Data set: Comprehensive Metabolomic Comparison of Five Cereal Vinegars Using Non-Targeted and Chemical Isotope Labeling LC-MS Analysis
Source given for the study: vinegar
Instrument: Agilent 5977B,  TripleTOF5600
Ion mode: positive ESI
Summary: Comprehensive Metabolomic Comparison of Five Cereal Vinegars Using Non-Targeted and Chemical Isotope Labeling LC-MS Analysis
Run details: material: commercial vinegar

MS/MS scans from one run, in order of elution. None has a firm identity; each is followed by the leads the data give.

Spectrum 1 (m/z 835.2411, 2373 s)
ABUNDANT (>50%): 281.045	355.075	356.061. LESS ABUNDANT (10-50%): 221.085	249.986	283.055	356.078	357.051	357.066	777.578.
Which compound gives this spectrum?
Best ion formula, uncertain: C40H44NaO18+. Estimated probability 0.57.

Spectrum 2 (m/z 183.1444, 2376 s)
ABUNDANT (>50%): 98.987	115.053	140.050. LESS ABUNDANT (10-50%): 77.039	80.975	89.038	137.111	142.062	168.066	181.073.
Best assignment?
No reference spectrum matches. No formula scored well.

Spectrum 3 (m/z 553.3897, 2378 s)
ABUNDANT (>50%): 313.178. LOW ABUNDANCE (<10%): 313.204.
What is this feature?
The ion is C30H58NaO5S+. This ion alone may not settle the call.

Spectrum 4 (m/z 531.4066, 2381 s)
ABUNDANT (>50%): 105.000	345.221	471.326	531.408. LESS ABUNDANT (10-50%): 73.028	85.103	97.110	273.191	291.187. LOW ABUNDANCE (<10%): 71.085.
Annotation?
The ion is C30H59O5S+. A better scan would help confirm this.

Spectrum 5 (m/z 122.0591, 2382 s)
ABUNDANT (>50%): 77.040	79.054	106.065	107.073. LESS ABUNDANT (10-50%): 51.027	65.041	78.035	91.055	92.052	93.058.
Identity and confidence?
Best ion formula, uncertain: C7H8NO+. This spectrum alone may not be enough to confirm it.

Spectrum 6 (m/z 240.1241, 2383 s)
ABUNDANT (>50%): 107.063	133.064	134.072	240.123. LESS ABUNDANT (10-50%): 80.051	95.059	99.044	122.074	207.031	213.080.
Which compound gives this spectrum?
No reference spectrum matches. Tentative formulas, best first: C12H19ClN3+ 0.09. Low-mass fragments fit 80.051 C5H6N+.

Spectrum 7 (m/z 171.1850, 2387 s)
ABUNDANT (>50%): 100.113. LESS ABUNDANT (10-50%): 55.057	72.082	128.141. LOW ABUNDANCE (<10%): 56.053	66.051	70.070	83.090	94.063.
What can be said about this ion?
Likely formula C10H22N2 ([M+H]+, ion C10H23N2+). Estimated probability 0.85.
Assigned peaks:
  72.082: C4H10N+ (loss of C6H13N)
  100.113: C6H14N+ (loss of C4H9N)

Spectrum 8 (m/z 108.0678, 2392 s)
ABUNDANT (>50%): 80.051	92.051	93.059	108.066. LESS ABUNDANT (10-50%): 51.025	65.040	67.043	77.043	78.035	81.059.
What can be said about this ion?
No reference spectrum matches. No formula scored well. Low-mass fragments fit 78.035 C5H4N+.

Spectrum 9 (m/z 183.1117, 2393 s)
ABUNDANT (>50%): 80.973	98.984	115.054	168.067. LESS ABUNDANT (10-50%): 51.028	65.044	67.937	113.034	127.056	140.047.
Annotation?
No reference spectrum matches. No formula scored well. Low-mass fragments fit 113.034 C4H5N2O2+.

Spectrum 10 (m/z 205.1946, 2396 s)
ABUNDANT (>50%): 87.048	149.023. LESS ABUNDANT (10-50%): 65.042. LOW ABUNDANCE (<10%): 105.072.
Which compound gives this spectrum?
Best ion formula, uncertain: C15H25+. This spectrum alone may not be enough to confirm it. Much of the strong signal is not assigned to this ion.

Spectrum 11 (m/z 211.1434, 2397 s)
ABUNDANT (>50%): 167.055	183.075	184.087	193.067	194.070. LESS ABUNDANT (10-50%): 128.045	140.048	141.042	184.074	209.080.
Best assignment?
Best ion formula, uncertain: C11H19N2O2+. This ion alone may not settle the call.

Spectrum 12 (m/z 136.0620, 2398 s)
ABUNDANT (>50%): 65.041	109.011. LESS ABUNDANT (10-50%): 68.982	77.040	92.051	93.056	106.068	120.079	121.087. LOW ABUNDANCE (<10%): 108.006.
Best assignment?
The ion is C5H6N5+.

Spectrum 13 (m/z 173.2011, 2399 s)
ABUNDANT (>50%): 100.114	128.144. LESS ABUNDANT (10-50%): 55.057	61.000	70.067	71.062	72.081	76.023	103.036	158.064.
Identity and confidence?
Likely formula C10H24N2 ([M+H]+, ion C10H25N2+). Much of the strong signal is not assigned to this ion.

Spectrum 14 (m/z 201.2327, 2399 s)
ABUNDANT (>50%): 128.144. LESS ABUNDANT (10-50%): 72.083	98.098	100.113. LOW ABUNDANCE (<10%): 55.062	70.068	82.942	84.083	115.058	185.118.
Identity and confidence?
The ion is C12H29N2+. A better scan would help confirm this. Estimated probability 0.94.
Assigned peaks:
  98.098: C6H12N+ (loss of C6H17N)
  100.113: C6H14N+ (loss of C6H15N)
  128.144: C8H18N+ (loss of C4H11N)

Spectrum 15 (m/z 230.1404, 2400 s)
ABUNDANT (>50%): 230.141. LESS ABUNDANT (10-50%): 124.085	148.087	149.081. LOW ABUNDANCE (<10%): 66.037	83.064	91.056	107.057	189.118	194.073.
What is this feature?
Best ion formula, uncertain: C12H16N5+. A better scan would help confirm this.

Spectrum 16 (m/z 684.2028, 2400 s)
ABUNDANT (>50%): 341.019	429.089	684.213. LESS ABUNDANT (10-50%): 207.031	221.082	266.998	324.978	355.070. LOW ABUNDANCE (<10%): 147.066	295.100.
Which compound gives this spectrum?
Reads as siloxane background ion. Estimated probability 0.95.

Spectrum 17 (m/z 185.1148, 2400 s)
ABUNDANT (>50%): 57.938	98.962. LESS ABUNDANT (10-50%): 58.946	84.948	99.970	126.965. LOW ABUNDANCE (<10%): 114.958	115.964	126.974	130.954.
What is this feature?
Reads as inorganic or metal-containing ion. Estimated probability 0.80.

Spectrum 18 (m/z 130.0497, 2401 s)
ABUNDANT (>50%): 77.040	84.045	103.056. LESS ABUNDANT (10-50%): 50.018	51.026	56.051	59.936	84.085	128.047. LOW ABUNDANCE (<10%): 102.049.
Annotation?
The ion is C5H8NO3+.

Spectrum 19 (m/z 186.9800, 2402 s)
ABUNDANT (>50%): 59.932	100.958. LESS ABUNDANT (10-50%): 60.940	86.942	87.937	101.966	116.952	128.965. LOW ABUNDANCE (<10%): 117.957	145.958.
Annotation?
Reads as inorganic or metal-containing ion. Estimated probability 0.80.

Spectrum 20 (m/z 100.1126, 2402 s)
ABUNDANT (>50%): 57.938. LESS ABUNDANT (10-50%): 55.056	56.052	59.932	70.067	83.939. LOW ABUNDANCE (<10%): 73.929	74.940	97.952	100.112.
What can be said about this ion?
The ion is C6H14N+. Possibly formed in the source. Much of the strong signal is not assigned to this ion.

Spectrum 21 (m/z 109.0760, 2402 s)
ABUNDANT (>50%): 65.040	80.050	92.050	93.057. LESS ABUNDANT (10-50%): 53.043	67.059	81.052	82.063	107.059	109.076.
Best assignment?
The ion is C6H9N2+. A better scan would help confirm this.

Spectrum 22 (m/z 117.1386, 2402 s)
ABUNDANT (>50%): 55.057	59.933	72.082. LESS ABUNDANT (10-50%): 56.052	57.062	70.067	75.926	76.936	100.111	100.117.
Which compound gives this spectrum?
Likely formula C6H16N2 ([M+H]+, ion C6H17N2+). Much of the strong signal is not assigned to this ion.

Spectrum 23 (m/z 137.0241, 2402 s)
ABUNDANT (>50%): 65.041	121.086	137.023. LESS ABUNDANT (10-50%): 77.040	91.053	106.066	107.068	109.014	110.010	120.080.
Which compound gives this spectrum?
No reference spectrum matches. No formula scored well.

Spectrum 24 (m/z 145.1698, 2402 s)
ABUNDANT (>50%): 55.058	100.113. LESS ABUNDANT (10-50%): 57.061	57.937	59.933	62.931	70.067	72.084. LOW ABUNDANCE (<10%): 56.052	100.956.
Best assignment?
Likely formula C8H20N2 ([M+H]+, ion C8H21N2+). Much of the strong signal is not assigned to this ion.

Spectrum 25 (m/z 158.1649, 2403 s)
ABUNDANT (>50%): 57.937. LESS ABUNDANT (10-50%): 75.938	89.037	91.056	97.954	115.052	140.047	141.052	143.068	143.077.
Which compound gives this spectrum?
Best ion formula, uncertain: C8H20N3+. This ion alone may not settle the call. Much of the strong signal is not assigned to this ion.

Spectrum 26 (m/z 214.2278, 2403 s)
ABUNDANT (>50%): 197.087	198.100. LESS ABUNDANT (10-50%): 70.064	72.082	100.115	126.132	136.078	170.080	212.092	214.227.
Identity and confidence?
Best ion formula, uncertain: C12H28N3+. This ion alone may not settle the call. Much of the strong signal is not assigned to this ion.

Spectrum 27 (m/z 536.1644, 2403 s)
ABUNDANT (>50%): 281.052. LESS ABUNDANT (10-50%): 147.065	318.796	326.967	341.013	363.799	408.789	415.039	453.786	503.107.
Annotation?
Reads as siloxane background ion. Estimated probability 0.95.

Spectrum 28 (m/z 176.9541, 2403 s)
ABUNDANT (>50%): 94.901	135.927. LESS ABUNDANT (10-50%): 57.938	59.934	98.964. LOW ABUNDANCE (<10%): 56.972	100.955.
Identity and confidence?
Reads as inorganic or metal-containing ion. Estimated probability 0.80.

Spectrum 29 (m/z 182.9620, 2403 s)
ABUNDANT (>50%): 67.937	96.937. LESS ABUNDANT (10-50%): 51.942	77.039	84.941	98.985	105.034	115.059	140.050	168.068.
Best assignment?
Reads as inorganic or metal-containing ion. Estimated probability 0.80.

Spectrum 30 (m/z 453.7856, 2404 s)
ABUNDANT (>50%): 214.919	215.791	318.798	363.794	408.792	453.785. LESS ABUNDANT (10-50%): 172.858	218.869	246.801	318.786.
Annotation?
Reads as inorganic or metal-containing ion. A better scan would help confirm this. Estimated probability 0.71.

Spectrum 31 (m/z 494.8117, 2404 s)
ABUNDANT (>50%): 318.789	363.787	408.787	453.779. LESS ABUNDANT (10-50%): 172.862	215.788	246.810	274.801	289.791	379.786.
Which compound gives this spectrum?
Reads as inorganic or metal-containing ion. Estimated probability 0.80.

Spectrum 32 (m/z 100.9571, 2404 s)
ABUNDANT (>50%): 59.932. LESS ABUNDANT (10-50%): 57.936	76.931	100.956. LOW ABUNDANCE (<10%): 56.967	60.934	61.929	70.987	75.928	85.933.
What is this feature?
Reads as inorganic or metal-containing ion. Estimated probability 0.80.

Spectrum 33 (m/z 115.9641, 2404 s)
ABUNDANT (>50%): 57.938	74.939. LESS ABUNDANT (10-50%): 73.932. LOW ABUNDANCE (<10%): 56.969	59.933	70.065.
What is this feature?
Reads as inorganic or metal-containing ion. Estimated probability 0.80.

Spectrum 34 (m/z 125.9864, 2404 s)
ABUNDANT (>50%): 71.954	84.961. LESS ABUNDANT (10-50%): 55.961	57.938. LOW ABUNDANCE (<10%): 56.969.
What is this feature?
Reads as inorganic or metal-containing ion. Estimated probability 0.80.
